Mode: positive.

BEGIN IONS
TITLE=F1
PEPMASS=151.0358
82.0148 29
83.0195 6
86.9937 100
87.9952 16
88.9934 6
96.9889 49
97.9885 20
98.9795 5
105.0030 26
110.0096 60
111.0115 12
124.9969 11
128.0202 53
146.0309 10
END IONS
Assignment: Likely magnesium adduct ion: MgC5H7N2O2+. tR 13 s.

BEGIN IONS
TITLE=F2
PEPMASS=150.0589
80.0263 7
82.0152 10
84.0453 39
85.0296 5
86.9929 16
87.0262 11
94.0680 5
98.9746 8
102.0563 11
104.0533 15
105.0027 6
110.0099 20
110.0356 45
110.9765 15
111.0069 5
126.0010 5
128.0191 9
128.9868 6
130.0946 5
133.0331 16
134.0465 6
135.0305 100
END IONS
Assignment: The ion is C5H12NO2S+. Some main peaks are unassigned, so the spectrum may be mixed. tR 21 s.

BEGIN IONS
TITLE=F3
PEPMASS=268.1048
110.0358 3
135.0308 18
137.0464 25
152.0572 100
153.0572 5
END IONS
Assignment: Tentatively 2'-Deoxyguanosine, N=c1nc(O)c2ncn(C3CC(O)C(CO)O3)c2[nH]1 (C10H13N5O4, [M+H]+). Class: Purine nucleosides. tR 26 s.
Possible structures for C10H13N5O4 [M+H]+ (probability): 2'-Deoxyguanosine, N=c1nc(O)c2ncn(C3CC(O)C(CO)O3)c2[nH]1 (56%); something else (44%)
Fragment ions: m/z 135.0308 C5H3N4O+; m/z 137.0464 C5H5N4O+; m/z 152.0572 C5H6N5O+

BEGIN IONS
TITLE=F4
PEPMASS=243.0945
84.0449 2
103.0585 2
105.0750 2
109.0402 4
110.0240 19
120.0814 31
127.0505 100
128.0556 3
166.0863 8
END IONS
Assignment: Unassigned. tR 35 s.

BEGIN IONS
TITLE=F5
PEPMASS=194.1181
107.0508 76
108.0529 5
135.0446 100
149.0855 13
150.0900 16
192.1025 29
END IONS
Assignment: The ion is C11H16NO2+. A better scan would help confirm this. tR 155 s.

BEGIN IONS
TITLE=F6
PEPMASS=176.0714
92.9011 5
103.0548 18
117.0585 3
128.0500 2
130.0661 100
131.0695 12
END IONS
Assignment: [M+H]+ of C10H9NO2, probably Indole-3-acetic acid, O=C(O)Cc1c[nH]c2ccccc12. Class: Indoles and derivatives. tR 207 s.
Possible structures for C10H9NO2 [M+H]+ (probability): Indole-3-acetic acid, O=C(O)Cc1c[nH]c2ccccc12 (71%); something else (29%)
Fragment ions: m/z 103.0548 C8H7+ (C2H3NO2 lost); m/z 130.0661 C9H8N+ indolylmethyl (quinolinium)

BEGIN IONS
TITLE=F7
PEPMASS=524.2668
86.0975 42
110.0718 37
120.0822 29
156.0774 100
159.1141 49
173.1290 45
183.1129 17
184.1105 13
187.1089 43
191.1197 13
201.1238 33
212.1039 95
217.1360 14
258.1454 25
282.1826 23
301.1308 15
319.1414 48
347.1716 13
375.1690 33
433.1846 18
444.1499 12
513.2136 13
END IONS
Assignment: Fragments with one fitting formula: 120.0822 C8H10N+, 86.0975 C5H12N+. Often a marker: 120.0822 (phenylalanine immonium), 86.0975 (leucine or isoleucine immonium); isomers are possible. tR 209 s.

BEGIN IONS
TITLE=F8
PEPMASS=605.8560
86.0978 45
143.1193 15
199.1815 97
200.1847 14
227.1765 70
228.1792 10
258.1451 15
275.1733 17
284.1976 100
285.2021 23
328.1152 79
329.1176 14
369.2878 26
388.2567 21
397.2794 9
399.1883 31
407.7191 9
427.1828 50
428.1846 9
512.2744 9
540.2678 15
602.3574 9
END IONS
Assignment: Fragments with one fitting formula: 143.1193 C7H15N2O+, 86.0978 C5H12N+. Often a marker: 86.0978 (leucine or isoleucine immonium); isomers are possible. tR 224 s.

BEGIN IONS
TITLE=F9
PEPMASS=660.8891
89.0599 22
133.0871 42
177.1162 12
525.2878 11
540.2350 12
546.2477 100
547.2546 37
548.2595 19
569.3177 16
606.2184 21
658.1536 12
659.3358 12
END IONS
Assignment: Fragments with one fitting formula: 133.0871 C6H13O3+, 89.0599 C4H9O2+. Often a marker: 133.0871 (polyethylene glycol unit), 89.0599 (polyethylene glycol unit); isomers are possible. tR 242 s.

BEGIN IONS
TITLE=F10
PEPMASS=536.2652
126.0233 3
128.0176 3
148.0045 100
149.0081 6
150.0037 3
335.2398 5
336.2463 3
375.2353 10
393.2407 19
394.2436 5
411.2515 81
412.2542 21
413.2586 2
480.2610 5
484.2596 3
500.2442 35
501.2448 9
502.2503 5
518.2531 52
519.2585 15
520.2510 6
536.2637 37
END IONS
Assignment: Tentatively CC(CCC(=O)NCCS(=O)(=O)O)C1CCC2C3C(O)CC4CC(O)CCC4(C)C3CC(=O)C12C or a related isomer (C26H43NO7S, [M+Na]+). Class: Steroids and steroid derivatives. tR 246 s.
Fragment ions: m/z 411.2515 C24H36NaO4+; m/z 536.2637 C26H43NNaO7S+ precursor

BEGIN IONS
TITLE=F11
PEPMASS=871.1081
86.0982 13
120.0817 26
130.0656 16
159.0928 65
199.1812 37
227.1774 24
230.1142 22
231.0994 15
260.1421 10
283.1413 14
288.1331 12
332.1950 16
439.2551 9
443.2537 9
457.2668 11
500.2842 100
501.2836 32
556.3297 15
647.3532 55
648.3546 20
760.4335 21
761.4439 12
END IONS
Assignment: Fragments with one fitting formula: 130.0656 C9H8N+, 120.0817 C8H10N+. Often a marker: 130.0656 (indole methylene), 120.0817 (phenylalanine immonium); isomers are possible. tR 254 s.

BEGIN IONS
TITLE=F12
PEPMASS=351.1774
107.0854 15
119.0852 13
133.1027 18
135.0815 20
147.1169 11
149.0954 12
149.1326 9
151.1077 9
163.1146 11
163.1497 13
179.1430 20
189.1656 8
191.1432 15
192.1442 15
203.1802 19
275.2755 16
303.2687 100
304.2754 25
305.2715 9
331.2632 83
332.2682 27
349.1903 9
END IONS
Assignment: Best ion formula, uncertain: C17H28NaO6+. The call may need more than this one scan. Some main peaks are unassigned, so the spectrum may be mixed. tR 377 s.

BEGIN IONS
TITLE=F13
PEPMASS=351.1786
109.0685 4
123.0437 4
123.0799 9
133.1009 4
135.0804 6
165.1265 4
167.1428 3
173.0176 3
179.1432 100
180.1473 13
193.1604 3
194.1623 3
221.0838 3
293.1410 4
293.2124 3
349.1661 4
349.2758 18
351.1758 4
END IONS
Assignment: Best ion formula, uncertain: C17H28NaO6+. The call may need more than this one scan. tR 430 s.
Fragment ions: m/z 123.0437 C7H7O2+; m/z 123.0799 C8H11O+; m/z 135.0804 C9H11O+; m/z 165.1265 C9H18NaO+; m/z 179.1432 C12H19O+; m/z 351.1758 C17H28NaO6+ precursor

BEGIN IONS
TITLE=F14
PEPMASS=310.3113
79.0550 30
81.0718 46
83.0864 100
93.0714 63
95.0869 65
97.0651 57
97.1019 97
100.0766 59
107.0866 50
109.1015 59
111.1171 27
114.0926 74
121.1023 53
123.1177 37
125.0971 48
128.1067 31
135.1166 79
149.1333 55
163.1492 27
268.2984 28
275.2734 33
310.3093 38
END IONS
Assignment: C20H40NO+; most likely C20H39NO as [M+H]+. No structure assigned. tR 516 s.
Fragment ions: m/z 79.0550 C6H7+; m/z 83.0864 C6H11+; m/z 93.0714 C7H9+; m/z 95.0869 C7H11+; m/z 97.0651 C6H9O+; m/z 97.1019 C7H13+; m/z 100.0766 C5H10NO+; m/z 107.0866 C8H11+; m/z 109.1015 C8H13+; m/z 111.1171 C8H15+; m/z 114.0926 C6H12NO+; m/z 121.1023 C9H13+; m/z 123.1177 C9H15+; m/z 125.0971 C8H13O+; m/z 128.1067 C7H14NO+; m/z 135.1166 C10H15+; m/z 149.1333 C11H17+; m/z 163.1492 C12H19+; m/z 275.2734 C20H35+ (H2O + NH3 lost); m/z 310.3093 C20H40NO+ precursor

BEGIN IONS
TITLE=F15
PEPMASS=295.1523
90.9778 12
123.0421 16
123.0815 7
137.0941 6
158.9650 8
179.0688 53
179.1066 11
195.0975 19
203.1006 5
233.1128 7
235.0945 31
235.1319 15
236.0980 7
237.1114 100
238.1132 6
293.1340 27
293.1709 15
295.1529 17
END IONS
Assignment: Best ion formula, uncertain: C14H24NaO5+. tR 576 s.
Possible structures for C14H24O5 [M+Na]+ (probability): 1,2-bis[(4S)-2,2-dimethyl-1,3-dioxolan-4-yl]but-3-en-2-ol, C=CC(O)(CC1COC(C)(C)O1)C1COC(C)(C)O1 (16%); something else (84%)
Fragment ions: m/z 123.0421 C5H8NaO2+; m/z 123.0815 C8H11O+; m/z 137.0941 C7H14NaO+; m/z 179.0688 C8H12NaO3+; m/z 179.1066 C11H15O2+; m/z 235.0945 C11H16NaO4+ (C3H8O lost); m/z 235.1319 C12H20NaO3+ (C2H4O2 lost); m/z 237.1114 C11H18NaO4+ (C3H6O lost); m/z 295.1529 C14H24NaO5+ precursor

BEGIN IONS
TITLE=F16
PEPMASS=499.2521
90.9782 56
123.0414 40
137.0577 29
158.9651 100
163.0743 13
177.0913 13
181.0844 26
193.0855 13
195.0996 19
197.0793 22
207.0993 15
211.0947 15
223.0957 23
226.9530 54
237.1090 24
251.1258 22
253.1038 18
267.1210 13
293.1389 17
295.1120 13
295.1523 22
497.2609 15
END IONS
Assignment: Best ion formula, uncertain: C23H40NaO10+. tR 722 s.
Fragment ions: m/z 123.0414 C5H8NaO2+; m/z 137.0577 C6H10NaO2+; m/z 163.0743 C8H12NaO2+; m/z 177.0913 C11H13O2+; m/z 181.0844 C8H14NaO3+; m/z 195.0996 C9H16NaO3+; m/z 197.0793 C8H14NaO4+; m/z 207.0993 C10H16NaO3+; m/z 211.0947 C9H16NaO4+; m/z 223.0957 C10H16NaO4+; m/z 251.1258 C12H20NaO4+; m/z 253.1038 C20H13+; m/z 267.1210 C12H20NaO5+; m/z 293.1389 C14H22NaO5+; m/z 295.1523 C14H24NaO5+

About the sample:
Source given for the study: fish gut microbiome
MS platform: maXis
Sample metadata: material: gut microbiome culture with seaweed; method: maXis LC-MS/MS
Data set: Seaweed Digestion Cultures
